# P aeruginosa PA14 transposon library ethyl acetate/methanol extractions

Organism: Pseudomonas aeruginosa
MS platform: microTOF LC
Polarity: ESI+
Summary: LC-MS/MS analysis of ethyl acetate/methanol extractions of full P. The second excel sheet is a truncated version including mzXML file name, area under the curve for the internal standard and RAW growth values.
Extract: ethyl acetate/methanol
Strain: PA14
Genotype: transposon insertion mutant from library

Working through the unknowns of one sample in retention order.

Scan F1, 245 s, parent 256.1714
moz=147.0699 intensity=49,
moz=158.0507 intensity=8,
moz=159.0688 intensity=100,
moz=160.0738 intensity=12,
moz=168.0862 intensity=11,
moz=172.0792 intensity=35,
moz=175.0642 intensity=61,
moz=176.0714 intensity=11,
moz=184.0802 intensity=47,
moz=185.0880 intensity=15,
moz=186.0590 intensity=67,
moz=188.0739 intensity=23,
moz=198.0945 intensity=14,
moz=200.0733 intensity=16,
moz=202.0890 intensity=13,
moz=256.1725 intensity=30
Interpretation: Reads as calcium adduct ion (CaC13H28O2+).

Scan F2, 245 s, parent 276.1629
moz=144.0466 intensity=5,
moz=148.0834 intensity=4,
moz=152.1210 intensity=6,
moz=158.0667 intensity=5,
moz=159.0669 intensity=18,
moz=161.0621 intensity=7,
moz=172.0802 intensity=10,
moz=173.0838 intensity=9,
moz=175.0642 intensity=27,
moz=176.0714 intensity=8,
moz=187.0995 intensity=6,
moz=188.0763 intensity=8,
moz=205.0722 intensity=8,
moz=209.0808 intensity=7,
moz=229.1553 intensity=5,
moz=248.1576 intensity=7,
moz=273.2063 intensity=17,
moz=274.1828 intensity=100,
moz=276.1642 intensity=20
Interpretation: Best ion formula, uncertain: C16H22NO3+. This scan alone may not settle the call. Much of the strong signal is not assigned to this ion.

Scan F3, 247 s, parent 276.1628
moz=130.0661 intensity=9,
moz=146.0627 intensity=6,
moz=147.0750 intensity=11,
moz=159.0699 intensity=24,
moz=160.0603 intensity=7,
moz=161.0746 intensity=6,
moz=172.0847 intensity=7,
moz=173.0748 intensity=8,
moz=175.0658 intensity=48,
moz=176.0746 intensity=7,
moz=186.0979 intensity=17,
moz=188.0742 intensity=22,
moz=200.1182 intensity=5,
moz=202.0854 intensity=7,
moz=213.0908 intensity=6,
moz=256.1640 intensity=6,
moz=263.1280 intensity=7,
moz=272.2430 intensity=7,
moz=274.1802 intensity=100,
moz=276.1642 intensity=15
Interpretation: Best ion formula, uncertain: C16H22NO3+. This scan alone may not settle the call. Much of the strong signal is not assigned to this ion.

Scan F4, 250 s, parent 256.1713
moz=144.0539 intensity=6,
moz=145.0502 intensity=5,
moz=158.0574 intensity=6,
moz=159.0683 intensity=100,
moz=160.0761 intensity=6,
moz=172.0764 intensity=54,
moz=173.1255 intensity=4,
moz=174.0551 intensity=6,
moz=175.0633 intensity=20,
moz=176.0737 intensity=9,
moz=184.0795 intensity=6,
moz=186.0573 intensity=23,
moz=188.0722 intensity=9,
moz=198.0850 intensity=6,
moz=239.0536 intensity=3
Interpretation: Reads as calcium adduct ion (CaC13H28O2+).

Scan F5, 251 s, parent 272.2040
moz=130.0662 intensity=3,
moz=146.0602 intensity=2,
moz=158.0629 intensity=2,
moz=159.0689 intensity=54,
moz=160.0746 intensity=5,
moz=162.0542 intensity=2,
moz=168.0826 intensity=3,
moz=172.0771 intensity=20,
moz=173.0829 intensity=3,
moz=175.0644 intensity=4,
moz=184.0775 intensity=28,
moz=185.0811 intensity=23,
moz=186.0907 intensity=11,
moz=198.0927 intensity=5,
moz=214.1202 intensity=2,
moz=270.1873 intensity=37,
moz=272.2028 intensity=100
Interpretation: Best ion formula, uncertain: C18H26NO+. This scan alone may not settle the call.

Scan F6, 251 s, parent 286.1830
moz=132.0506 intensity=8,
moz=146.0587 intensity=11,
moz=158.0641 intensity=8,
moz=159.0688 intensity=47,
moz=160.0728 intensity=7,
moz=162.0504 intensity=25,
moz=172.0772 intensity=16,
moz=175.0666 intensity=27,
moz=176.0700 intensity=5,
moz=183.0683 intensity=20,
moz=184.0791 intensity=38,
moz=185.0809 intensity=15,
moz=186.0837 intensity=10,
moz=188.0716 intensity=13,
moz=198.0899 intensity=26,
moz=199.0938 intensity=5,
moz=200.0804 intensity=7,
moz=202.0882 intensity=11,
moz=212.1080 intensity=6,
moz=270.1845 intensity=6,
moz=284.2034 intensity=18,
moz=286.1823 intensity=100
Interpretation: [M+H]+ of C18H23NO2; best candidate, uncertain: 1-hydroxy-2-(non-1-en-1-yl)quinolin-4-one, CCCCCCCC=Cc1cc(=O)c2ccccc2n1O.

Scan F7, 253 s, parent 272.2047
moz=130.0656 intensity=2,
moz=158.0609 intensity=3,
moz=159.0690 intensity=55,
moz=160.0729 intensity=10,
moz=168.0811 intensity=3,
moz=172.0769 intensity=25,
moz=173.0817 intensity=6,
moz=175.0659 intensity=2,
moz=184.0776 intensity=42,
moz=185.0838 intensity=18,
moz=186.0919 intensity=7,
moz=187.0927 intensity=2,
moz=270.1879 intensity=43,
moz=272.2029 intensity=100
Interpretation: Best ion formula, uncertain: C18H26NO+. This scan alone may not settle the call.

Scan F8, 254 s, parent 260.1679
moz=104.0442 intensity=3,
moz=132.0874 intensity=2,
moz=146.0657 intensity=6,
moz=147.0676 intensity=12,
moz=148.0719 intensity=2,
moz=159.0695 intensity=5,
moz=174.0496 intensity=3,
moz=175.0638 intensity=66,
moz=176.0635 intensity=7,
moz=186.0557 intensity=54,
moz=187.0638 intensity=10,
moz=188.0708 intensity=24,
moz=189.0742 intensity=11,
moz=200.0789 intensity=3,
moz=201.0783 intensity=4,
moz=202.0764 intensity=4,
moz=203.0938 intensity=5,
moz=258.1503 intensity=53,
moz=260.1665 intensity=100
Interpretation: Best ion formula, uncertain: C16H22NO2+. This scan alone may not settle the call.
